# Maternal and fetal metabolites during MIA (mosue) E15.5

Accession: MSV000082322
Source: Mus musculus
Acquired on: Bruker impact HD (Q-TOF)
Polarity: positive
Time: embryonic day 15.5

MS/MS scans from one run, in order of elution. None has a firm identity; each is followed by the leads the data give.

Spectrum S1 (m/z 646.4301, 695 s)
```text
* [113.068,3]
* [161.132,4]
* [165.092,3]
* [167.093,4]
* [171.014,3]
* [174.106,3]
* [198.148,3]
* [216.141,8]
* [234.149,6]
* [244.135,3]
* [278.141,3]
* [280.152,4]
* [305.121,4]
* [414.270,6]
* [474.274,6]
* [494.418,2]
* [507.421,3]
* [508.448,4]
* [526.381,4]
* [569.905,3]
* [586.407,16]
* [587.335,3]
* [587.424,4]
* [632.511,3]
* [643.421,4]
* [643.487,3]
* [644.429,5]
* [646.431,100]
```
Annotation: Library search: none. No formula scored well. Low-mass fragments fit 161.132 C12H17+.

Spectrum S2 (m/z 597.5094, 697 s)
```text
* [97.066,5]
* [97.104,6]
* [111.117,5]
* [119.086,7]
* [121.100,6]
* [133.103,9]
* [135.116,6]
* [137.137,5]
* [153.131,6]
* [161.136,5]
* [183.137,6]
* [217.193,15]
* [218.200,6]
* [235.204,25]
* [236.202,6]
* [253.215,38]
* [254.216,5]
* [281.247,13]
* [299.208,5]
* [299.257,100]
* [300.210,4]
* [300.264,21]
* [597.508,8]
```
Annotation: Possibly a dimer of the ion at 299.257. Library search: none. No formula scored well. Low-mass fragments fit 135.116 C10H15+, 119.086 C9H11+.

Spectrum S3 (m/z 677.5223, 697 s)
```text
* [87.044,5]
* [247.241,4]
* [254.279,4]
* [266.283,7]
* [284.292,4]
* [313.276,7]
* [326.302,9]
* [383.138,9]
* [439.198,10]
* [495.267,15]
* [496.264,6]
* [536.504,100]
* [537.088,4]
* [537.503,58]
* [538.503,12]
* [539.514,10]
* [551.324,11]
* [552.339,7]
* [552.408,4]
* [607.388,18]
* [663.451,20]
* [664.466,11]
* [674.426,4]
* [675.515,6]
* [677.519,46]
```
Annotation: A weak lead: PE-Cer 34:1;O3, C36H73N2O7P, [M+H]+.
Assigned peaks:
- 677.519: C36H74N2O7P+ precursor
- 539.514: C33H67N2O3+ (loss of C3H7O4P)
- 536.504: C34H66NO3+ (loss of C2H8NO4P)
- 87.044: C4H7O2+

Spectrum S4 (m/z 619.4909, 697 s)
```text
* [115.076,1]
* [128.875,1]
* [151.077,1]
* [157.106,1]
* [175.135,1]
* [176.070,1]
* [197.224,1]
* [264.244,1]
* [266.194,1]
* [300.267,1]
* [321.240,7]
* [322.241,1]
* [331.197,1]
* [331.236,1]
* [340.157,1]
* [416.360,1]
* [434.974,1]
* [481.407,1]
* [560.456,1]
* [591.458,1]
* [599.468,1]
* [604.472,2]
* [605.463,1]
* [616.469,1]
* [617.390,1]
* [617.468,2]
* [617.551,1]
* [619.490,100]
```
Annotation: Ion formula probably C36H68NaO6+. This ion alone may not settle the call.

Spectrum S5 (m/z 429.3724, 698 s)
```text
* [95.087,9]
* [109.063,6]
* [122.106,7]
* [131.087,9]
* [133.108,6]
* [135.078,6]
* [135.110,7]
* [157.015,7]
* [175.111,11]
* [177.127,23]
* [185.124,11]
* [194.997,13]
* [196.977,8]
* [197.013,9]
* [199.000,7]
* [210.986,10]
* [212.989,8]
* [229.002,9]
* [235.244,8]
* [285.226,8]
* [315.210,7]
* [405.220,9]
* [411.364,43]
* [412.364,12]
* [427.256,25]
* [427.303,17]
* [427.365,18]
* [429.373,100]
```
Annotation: Ion formula probably C29H49O2+.

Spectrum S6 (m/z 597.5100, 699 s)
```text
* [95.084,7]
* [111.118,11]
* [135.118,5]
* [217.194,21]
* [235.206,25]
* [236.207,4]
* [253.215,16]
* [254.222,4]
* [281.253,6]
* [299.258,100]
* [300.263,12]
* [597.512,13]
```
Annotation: Ion formula probably C36H69O6+.
Assigned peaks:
- 597.512: C36H69O6+ precursor
- 299.258: C18H35O3+
- 253.215: C16H29O2+
- 217.194: C16H25+

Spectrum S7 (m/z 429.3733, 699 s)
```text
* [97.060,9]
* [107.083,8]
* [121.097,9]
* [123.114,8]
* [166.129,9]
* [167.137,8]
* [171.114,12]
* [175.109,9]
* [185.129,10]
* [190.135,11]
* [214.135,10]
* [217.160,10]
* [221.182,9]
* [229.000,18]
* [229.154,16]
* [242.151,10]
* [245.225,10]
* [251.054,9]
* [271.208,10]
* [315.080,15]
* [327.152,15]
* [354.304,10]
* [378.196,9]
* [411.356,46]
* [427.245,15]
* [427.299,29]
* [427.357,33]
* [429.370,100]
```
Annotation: The ion is C29H49O2+. This scan alone may not settle the call.

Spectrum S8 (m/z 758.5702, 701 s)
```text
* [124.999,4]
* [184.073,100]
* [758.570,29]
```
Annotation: A weak lead: PC 34:2, C42H80NO8P, [M+H]+.
Assigned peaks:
- 758.570: C42H81NO8P+ precursor
- 184.073: C5H15NO4P+
- 124.999: C2H6O4P+

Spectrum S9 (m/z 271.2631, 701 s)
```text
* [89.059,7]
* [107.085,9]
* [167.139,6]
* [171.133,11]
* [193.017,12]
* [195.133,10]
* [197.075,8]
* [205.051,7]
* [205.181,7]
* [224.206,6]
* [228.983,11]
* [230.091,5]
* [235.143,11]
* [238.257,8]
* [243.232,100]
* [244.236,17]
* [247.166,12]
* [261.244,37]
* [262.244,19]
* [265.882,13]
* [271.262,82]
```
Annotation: [M+H]+ of C17H34O2; a weak lead is Ethyl pentadecanoate, CCCCCCCCCCCCCCC(=O)OCC or something close to it.

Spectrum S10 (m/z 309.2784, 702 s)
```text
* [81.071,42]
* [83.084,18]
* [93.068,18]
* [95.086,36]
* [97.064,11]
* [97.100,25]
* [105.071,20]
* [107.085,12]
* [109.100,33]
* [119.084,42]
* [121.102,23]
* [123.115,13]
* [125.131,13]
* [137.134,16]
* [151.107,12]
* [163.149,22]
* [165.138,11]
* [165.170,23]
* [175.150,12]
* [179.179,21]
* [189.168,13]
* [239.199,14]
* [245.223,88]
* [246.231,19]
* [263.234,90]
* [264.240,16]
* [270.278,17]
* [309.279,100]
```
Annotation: Ion formula probably C20H37O2+. This spectrum alone may not be enough to confirm it.

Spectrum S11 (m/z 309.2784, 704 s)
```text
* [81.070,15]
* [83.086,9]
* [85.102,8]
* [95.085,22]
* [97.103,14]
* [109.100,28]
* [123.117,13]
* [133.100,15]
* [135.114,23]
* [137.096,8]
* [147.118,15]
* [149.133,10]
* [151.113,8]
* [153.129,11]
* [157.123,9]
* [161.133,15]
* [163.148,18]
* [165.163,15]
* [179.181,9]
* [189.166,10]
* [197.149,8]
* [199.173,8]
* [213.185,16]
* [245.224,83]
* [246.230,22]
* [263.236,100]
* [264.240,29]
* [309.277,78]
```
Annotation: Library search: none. No formula scored well. Mass differences fit C2H6O to 263.236. Low-mass fragments fit 165.163 C12H21+, 163.148 C12H19+, 137.096 C9H13O+, 123.117 C9H15+, 95.085 C7H11+, 83.086 C6H11+.

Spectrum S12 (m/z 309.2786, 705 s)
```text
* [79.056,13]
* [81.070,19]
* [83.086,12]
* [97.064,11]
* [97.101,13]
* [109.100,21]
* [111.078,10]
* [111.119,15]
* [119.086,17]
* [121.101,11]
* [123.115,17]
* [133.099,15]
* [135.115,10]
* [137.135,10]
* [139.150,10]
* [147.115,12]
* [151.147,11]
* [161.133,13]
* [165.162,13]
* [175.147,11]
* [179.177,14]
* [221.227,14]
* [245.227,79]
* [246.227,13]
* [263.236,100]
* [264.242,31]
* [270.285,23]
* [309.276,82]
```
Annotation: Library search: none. No formula scored well. Mass differences fit C2H6O to 263.236. Low-mass fragments fit 121.101 C9H13+, 97.101 C7H13+, 83.086 C6H11+, 81.070 C6H9+.

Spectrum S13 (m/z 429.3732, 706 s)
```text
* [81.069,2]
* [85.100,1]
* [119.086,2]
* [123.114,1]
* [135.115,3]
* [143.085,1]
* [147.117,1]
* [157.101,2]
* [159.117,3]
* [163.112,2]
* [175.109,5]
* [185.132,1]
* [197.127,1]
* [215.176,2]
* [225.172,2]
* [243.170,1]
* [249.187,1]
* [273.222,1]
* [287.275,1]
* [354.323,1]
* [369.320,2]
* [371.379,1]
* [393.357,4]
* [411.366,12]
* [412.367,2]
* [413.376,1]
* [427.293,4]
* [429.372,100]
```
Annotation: The ion is C29H49O2+. This scan alone may not settle the call.

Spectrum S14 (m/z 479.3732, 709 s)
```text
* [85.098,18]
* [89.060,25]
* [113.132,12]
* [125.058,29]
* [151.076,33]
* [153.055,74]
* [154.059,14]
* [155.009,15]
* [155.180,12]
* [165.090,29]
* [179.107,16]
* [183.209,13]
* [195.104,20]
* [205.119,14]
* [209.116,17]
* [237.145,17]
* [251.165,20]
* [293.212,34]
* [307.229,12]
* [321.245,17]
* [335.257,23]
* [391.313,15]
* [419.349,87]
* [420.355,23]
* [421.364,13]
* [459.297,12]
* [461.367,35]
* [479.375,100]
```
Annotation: Ion formula probably C29H51O5+. This scan alone may not settle the call.

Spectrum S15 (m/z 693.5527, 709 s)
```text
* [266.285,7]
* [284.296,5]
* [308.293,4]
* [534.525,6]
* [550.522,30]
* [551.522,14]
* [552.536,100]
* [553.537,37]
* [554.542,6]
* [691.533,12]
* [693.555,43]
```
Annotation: A weak lead: PE-Cer 35:0;O3, C37H77N2O7P, [M+H]+.
Assigned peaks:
- 693.555: C37H78N2O7P+ precursor
- 552.536: C35H70NO3+ (loss of C2H8NO4P)
- 534.525: C35H68NO2+ (loss of C2H10NO5P)
- 266.285: C18H36N+

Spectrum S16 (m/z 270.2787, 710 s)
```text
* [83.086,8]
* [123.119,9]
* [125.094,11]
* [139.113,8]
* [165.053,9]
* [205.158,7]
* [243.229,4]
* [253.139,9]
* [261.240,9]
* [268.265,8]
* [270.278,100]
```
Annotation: Ion formula probably C17H36NO+.

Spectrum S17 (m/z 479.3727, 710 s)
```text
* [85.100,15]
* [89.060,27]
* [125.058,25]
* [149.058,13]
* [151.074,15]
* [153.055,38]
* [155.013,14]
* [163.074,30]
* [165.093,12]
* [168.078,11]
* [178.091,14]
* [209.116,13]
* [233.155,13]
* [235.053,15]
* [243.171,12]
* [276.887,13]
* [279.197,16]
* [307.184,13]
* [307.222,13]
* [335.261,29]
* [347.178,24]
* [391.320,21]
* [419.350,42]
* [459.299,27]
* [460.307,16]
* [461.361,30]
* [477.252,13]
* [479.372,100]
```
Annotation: Ion formula probably C29H51O5+.

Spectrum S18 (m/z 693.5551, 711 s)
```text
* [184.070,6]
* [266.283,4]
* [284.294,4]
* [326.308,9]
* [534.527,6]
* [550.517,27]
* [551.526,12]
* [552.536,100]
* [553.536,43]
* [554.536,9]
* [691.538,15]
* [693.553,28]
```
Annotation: The ion is C37H78N2O7P+.

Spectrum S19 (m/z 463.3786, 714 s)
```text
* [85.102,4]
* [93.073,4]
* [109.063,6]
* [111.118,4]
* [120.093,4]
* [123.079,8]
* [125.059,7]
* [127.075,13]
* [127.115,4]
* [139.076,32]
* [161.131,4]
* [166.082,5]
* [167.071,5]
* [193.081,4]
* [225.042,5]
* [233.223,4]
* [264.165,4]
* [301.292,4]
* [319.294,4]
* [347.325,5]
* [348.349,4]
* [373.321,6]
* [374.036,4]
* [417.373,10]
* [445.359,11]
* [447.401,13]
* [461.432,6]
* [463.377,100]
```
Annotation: Ion formula probably C29H51O4+. This scan alone may not settle the call.
